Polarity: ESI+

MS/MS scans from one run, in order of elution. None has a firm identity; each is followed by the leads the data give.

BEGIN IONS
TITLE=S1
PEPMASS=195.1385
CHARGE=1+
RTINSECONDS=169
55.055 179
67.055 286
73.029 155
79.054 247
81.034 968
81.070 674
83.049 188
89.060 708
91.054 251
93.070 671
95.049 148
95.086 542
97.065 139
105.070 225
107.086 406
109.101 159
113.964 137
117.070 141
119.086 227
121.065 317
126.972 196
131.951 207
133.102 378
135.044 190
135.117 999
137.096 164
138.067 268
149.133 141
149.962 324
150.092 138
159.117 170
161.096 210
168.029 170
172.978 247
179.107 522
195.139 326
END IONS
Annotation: Neutral losses: 2 H2O to 159.117, CH2O2 to 149.133, C2H4O2 to 135.117. Fragments with one fitting formula: 150.092 C9H12NO+, 149.133 C11H17+, 138.067 C6H8N3O+, 137.096 C9H13O+, 135.117 C10H15+, 133.102 C10H13+, 121.065 C8H9O+, 119.086 C9H11+, 109.101 C8H13+, 107.086 C8H11+, 105.070 C8H9+, 97.065 C6H9O+, 95.086 C7H11+, 95.049 C6H7O+, 93.070 C7H9+, 91.054 C7H7+, 89.060 C4H9O2+, 83.049 C5H7O+, 81.070 C6H9+, 81.034 C5H5O+, 79.054 C6H7+, 73.029 C3H5O2+, 67.055 C5H7+, 55.055 C4H7+. Often a marker: 91.054 (benzyl or tropylium), 89.060 (polyethylene glycol unit); isomers are possible. No formula scored well. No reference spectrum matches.

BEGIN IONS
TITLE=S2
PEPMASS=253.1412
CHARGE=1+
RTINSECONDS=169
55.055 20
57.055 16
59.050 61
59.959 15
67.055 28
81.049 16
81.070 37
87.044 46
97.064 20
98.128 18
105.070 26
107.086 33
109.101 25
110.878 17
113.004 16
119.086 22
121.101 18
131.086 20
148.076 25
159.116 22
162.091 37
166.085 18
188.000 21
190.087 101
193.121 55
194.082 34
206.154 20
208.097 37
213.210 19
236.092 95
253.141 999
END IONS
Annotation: Best ion formula, uncertain: C12H22NaO4+. Another ion of the same compound would help confirm this.

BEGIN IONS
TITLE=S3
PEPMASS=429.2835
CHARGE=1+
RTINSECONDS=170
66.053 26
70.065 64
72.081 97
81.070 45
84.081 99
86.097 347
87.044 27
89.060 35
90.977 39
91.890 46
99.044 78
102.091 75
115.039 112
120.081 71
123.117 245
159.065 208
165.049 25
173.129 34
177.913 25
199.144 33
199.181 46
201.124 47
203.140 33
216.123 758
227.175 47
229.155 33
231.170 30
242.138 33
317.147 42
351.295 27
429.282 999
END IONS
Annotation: Fragments with one fitting formula: 159.065 C7H11O4+, 123.117 C9H15+, 120.081 C8H10N+, 115.039 C5H7O3+, 102.091 C5H12NO+, 99.044 C5H7O2+, 86.097 C5H12N+, 84.081 C5H10N+, 81.070 C6H9+, 72.081 C4H10N+, 70.065 C4H8N+. Often a marker: 86.097 (leucine or isoleucine immonium); isomers are possible. No formula scored well. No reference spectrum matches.

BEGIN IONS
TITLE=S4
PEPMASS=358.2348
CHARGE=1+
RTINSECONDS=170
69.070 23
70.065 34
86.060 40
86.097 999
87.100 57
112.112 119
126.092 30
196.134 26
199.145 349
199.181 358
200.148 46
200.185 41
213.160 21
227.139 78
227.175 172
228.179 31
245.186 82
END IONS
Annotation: Best ion formula, uncertain: C17H32N3O5+. A better scan would help confirm this.
Fragment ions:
  86.060 = C4H8NO+
  86.097 = C5H12N+
  112.112 = C7H14N+
  199.145 = C10H19N2O2+
  199.181 = C11H23N2O+
  227.139 = C11H19N2O3+
  227.175 = C12H23N2O2+
  245.186 = C12H25N2O3+

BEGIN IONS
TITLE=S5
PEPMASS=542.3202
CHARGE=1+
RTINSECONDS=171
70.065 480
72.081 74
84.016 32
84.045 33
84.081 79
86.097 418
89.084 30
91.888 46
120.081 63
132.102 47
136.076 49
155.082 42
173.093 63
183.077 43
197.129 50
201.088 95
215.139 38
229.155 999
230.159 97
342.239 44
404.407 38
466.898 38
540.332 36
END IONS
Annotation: C25H44N5O8+; most likely C25H43N5O8 as [M+H]+. No structure assigned.
Fragment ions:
  70.065 = C4H8N+
  72.081 = C4H10N+
  84.081 = C5H10N+
  86.097 = C5H12N+
  120.081 = C8H10N+
  132.102 = C6H14NO2+
  136.076 = C8H10NO+
  155.082 = C7H11N2O2+
  173.093 = C7H13N2O3+
  183.077 = C8H11N2O3+
  197.129 = C10H17N2O2+
  201.088 = C8H13N2O4+
  229.155 = C11H21N2O3+
  342.239 = C17H32N3O4+

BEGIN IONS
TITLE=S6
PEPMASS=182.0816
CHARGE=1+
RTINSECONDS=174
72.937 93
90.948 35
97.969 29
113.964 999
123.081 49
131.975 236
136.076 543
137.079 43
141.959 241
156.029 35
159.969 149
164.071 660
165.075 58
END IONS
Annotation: Best ion formula, uncertain: C9H12NO3+. Much of the strong signal is not assigned to this ion.

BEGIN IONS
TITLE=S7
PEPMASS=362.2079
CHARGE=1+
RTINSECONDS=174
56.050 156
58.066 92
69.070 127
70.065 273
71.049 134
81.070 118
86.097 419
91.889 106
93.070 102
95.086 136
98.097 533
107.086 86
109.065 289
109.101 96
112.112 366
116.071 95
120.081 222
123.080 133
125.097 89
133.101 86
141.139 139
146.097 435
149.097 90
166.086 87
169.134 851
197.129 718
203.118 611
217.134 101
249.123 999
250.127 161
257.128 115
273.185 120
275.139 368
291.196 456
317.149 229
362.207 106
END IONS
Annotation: Best ion formula, uncertain: C19H28N3O4+. A better scan would help confirm this.
Candidates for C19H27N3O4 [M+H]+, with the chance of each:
  Val-Pro-Phe, CC(C)C(N)C(=O)N1CCCC1C(=O)NC(Cc1ccccc1)C(=O)O: 8%
  Pro-Val-Phe, CC(C)C(NC(=O)C1CCCN1)C(=O)NC(Cc1ccccc1)C(=O)O: 5%
  something else: 87%
Fragment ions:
  56.050 = C3H6N+
  58.066 = C3H8N+
  69.070 = C5H9+
  70.065 = C4H8N+
  71.049 = C4H7O+
  81.070 = C6H9+
  86.097 = C5H12N+
  93.070 = C7H9+
  95.086 = C7H11+
  98.097 = C6H12N+
  107.086 = C8H11+
  109.065 = C7H9O+
  109.101 = C8H13+
  112.112 = C7H14N+
  116.071 = C5H10NO2+
  120.081 = C8H10N+
  123.080 = C8H11O+
  125.097 = C8H13O+
  133.101 = C10H13+
  141.139 = C8H17N2+
  146.097 = C10H12N+
  149.097 = C10H13O+
  166.086 = C9H12NO2+
  169.134 = C9H17N2O+
  197.129 = C10H17N2O2+
  203.118 = C12H15N2O+
  217.134 = C13H17N2O+
  249.123 = C13H17N2O3+
  257.128 = C15H17N2O2+
  273.185 = C18H25O2+ (CH3N3O2 lost)
  275.139 = C15H19N2O3+ (C4H9NO lost)
  291.196 = C18H27O3+ (CHN3O lost)
  317.149 = C17H21N2O4+ (C2H7N lost)
  362.207 = C19H28N3O4+ precursor

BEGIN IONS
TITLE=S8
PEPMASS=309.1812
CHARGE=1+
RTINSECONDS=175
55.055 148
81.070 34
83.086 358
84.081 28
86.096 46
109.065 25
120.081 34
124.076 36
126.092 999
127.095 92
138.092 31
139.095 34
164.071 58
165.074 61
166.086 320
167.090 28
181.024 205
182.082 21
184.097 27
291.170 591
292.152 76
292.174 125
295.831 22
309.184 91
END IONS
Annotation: Ion formula C16H25N2O4+; adduct and structure open. A better scan would help confirm this.
Fragment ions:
  55.055 = C4H7+
  83.086 = C6H11+
  86.096 = C5H12N+
  126.092 = C7H12NO+
  164.071 = C9H10NO2+
  166.086 = C9H12NO2+
  181.024 = C7H5N2O4+
  291.170 = C16H23N2O3+ (H2O lost)
  309.184 = C16H25N2O4+ precursor

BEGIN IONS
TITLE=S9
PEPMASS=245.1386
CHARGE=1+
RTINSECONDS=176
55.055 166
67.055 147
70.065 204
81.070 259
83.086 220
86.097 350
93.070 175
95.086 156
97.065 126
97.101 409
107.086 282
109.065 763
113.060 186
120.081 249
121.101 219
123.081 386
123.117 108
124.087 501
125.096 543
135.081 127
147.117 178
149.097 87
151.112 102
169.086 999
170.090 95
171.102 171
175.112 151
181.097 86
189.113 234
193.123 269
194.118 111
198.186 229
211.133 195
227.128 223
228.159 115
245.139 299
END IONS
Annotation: Neutral losses: H2O to 227.128, C6H10O5 to 83.086. Fragments with one fitting formula: 171.102 C9H15O3+, 151.112 C10H15O+, 125.096 C8H13O+, 124.087 C6H10N3+, 123.117 C9H15+, 123.081 C8H11O+, 121.101 C9H13+, 120.081 C8H10N+, 113.060 C6H9O2+, 109.065 C7H9O+, 107.086 C8H11+, 97.101 C7H13+, 97.065 C6H9O+, 95.086 C7H11+, 93.070 C7H9+, 86.097 C5H12N+, 83.086 C6H11+, 81.070 C6H9+, 70.065 C4H8N+, 67.055 C5H7+, 55.055 C4H7+. Often a marker: 120.081 (phenylalanine immonium), 86.097 (leucine or isoleucine immonium), 70.065 (proline immonium); isomers are possible. No formula scored well. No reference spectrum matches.

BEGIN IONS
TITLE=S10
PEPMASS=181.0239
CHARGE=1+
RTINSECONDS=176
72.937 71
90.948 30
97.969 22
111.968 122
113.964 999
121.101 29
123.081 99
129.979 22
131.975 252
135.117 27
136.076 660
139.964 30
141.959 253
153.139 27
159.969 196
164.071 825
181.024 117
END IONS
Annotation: Reads as inorganic or metal-containing ion.

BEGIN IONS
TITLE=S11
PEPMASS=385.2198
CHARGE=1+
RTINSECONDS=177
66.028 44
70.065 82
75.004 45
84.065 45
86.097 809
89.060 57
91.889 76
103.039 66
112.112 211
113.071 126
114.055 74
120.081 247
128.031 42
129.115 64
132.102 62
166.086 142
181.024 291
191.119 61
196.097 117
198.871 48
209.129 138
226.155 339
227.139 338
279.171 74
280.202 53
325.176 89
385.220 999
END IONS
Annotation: Fragments with one fitting formula: 132.102 C6H14NO2+, 120.081 C8H10N+, 114.055 C5H8NO2+, 113.071 C5H9N2O+, 112.112 C7H14N+, 103.039 C4H7O3+, 89.060 C4H9O2+, 86.097 C5H12N+, 70.065 C4H8N+. Often a marker: 120.081 (phenylalanine immonium), 86.097 (leucine or isoleucine immonium); isomers are possible. Formula candidates: C16H29N6O5+ (score 0.35, explains 96%). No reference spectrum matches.

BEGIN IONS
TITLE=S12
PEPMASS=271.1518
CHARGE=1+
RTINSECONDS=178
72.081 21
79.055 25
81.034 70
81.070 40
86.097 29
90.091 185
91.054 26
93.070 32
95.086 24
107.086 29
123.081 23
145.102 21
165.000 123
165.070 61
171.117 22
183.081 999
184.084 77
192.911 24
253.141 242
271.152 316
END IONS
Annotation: Neutral losses: H2O to 253.141. Fragments with one fitting formula: 90.091 C4H12NO+. No formula scored well. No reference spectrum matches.

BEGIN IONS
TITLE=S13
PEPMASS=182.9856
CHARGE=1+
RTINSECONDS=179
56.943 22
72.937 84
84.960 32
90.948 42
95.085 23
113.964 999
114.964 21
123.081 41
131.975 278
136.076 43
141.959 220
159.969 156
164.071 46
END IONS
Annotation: Reads as inorganic or metal-containing ion.

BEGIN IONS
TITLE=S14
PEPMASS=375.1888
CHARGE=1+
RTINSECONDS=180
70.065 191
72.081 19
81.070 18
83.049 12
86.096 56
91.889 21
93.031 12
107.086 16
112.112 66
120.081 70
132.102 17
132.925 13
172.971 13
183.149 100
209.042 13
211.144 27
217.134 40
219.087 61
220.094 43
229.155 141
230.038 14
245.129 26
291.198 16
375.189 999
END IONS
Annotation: Fragments with one fitting formula: 132.102 C6H14NO2+, 120.081 C8H10N+, 112.112 C7H14N+, 107.086 C8H11+, 86.096 C5H12N+, 83.049 C5H7O+, 81.070 C6H9+, 72.081 C4H10N+, 70.065 C4H8N+. Often a marker: 120.081 (phenylalanine immonium), 86.096 (leucine or isoleucine immonium), 70.065 (proline immonium); isomers are possible. No formula scored well. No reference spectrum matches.

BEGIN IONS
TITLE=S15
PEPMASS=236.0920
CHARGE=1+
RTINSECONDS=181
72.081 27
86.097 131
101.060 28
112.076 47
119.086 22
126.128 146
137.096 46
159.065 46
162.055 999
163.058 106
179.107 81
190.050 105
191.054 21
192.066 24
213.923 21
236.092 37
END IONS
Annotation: C12H14NO4+; most likely C12H13NO4 as [M+H]+. No structure assigned.
Fragment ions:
  112.076 = C6H10NO+
  137.096 = C9H13O+ (C3HNO3 lost)
  159.065 = C7H11O4+ (C5H3N lost)
  162.055 = C9H8NO2+ (C3H6O2 lost)
  190.050 = C10H8NO3+ (C2H6O lost)
  236.092 = C12H14NO4+ precursor

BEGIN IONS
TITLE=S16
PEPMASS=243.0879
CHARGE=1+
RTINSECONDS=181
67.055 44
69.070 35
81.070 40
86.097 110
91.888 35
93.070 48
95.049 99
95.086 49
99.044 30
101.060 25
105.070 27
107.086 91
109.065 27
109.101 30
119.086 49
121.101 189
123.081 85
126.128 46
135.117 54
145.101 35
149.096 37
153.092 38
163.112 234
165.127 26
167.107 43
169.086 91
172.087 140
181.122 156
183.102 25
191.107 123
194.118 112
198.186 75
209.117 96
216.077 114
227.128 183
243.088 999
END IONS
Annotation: Best ion formula, uncertain: C12H11N4O2+. A better scan would help confirm this.
